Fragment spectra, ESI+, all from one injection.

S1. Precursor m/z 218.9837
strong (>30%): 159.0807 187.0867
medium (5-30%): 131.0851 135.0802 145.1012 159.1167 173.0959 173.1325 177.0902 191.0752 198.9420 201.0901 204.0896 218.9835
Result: Reads as inorganic or metal-containing ion. A better scan would help confirm this. tR 0.6 min.

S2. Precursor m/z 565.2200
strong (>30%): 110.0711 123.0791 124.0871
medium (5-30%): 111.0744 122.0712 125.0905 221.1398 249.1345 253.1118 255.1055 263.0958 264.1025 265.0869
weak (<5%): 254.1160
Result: Low-mass fragments fit 124.0871 C6H10N3+, 122.0712 C6H8N3+, 110.0711 C5H8N3+. Commonly read as 110.0711 (histidine immonium), though other structures fit. No formula scored well. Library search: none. tR 1.1 min.

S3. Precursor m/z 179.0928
strong (>30%): 137.0821 [C6H9N4+ (C2H2O lost)]
medium (5-30%): 95.0602 [C5H7N2+ (C3H4N2O lost)] 133.1012 161.0962
weak (<5%): 107.0853
Result: Best ion formula, uncertain: C8H11N4O+. tR 0.3 min.

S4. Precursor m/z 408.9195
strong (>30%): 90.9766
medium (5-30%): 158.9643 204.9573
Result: Reads as inorganic or metal-containing ion. tR 0.7 min.

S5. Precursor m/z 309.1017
strong (>30%): 122.0713 [C6H8N3+] 123.0737
medium (5-30%): 81.0447 [C4H5N2+] 124.0825 139.0979 [C6H11N4+] 164.0916 167.0929 [C7H11N4O+] 280.1484
weak (<5%): 150.0666 [C7H8N3O+] 221.0946 278.1233 282.1097 282.1393
Result: Ion C13H17N4O3S+, likely [M+H]+ of C13H16N4O3S; structure open. A better scan would help confirm this. tR 1.4 min.
Possible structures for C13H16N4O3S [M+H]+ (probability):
  0.47 cycotiamine, CC(=C1CCOC(=O)S1)N(C=O)Cc1cnc(C)nc1N
  0.53 not listed

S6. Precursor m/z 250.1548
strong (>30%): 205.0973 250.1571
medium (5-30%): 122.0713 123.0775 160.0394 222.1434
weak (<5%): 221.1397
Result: Losses from the precursor: C2H7N to 205.0973. Low-mass fragments fit 122.0713 C6H8N3+. Candidate ion formulas, none certain: C13H20N3O2+ (score 0.15, explains 37%). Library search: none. tR 1.1 min.

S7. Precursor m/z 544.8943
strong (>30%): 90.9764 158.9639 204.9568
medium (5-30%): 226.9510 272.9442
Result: Reads as inorganic or metal-containing ion. tR 0.7 min.

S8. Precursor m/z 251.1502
strong (>30%): 223.1556 [C11H19N4O+ (CO lost)] 251.1507 [precursor]
medium (5-30%): 81.0446 [C4H5N2+] 122.0713 [C6H8N3+] 123.0793 [C6H9N3+•] 124.0870 [C6H10N3+] 205.0975 [C11H13N2O2+ (CH6N2 lost)] 206.1009
weak (<5%): 102.0913 [C5H12NO+] 206.1287 [C11H16N3O+ (CH3NO lost)]
Result: Ion C12H19N4O2+, likely [M+H]+ of C12H18N4O2; structure open. Class: Diazines. tR 1.1 min.
Possible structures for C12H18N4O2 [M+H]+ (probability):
  0.30 CC(=CCCO)N(C=O)Cc1cnc(C)nc1N
  0.06 CCC(=O)C(C)N(C=O)Cc1cnc(C)nc1N (in silico)
  0.64 not listed

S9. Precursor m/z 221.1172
strong (>30%): 165.0547 [C9H9O3+ (C4H8 lost)] 179.1064 [C11H15O2+ (C2H2O lost)] 221.1174 [precursor]
medium (5-30%): 121.0650 [C8H9O+] 137.0597 [C8H9O2+ (C5H8O lost)] 137.0818 147.0808 [C10H11O+ (C3H6O2 lost)] 149.0231 [C8H5O3+ (C5H12 lost)] 161.0598 [C10H9O2+ (C3H8O lost)] 161.0954 [C11H13O+ (C2H4O2 lost)] 163.0391 [C9H7O3+ (C4H10 lost)] 175.1116 [C12H15O+ (CH2O2 lost)] 193.1217 [C12H17O2+ (CO lost)] 203.1069 [C13H15O2+ (H2O lost)]
Result: Ion C13H17O3+, likely [M+H]+ of C13H16O3; structure open. tR 0.1 min.

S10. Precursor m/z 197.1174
strong (>30%): 135.1168 [C10H15+ (CH2O3 lost)] 138.0662 179.1067 [C11H15O2+ (H2O lost)] 197.1166 [precursor]
medium (5-30%): 107.0854 [C8H11+ (C3H6O3 lost)] 133.1013 [C10H13+ (CH2O2 + H2O lost)] 137.0603 [C8H9O2+ (C3H8O lost)] 137.0961 [C9H13O+ (C2H4O2 lost)] 151.0756 [C9H11O2+ (C2H6O lost)] 151.1119 [C10H15O+ (CH2O2 lost)] 161.0961 [C11H13O+ (2 H2O lost)]
weak (<5%): 119.0858 [C9H11+ (C2H6O3 lost)] 155.0851 169.1005
Result: Ion formula C11H17O3+; adduct and structure open. Class: Benzofurans. tR 1.0 min.

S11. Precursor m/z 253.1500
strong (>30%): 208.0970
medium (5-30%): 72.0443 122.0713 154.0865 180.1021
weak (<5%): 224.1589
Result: Low-mass fragments fit 122.0713 C6H8N3+, 72.0443 C3H6NO+. No formula scored well. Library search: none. tR 1.2 min.

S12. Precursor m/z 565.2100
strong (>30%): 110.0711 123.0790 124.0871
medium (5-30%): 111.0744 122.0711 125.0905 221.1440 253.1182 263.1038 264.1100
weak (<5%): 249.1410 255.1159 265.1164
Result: Low-mass fragments fit 124.0871 C6H10N3+, 122.0711 C6H8N3+, 110.0711 C5H8N3+. Commonly read as 110.0711 (histidine immonium), though other structures fit. No formula scored well. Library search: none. tR 1.1 min.

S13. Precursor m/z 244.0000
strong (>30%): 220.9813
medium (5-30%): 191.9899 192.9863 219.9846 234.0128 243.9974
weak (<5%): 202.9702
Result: Reads as inorganic or metal-containing ion. tR 0.7 min.

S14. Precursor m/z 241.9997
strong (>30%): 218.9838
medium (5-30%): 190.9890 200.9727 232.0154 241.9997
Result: Reads as inorganic or metal-containing ion. tR 0.7 min.

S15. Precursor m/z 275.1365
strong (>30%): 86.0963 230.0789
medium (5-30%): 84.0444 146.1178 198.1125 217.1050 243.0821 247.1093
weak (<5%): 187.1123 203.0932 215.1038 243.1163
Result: Losses from the precursor: C2H7N to 230.0789. Low-mass fragments fit 146.1178 C7H16NO2+, 86.0963 C5H12N+, 84.0444 C4H6NO+. Commonly read as 86.0963 (leucine or isoleucine immonium), though other structures fit. Candidate ion formulas, none certain: C8H24N2O6P+ (score 0.26, explains 59%). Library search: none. tR 0.9 min.

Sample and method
Source given for the study: environmental samples
Instrument: Q Exactive
Preparation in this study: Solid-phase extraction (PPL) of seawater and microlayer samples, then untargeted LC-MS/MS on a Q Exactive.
Setting: seaspray mesocosm
Extract: solid-phase extraction (PPL)
Material: total organic matter
Dataset: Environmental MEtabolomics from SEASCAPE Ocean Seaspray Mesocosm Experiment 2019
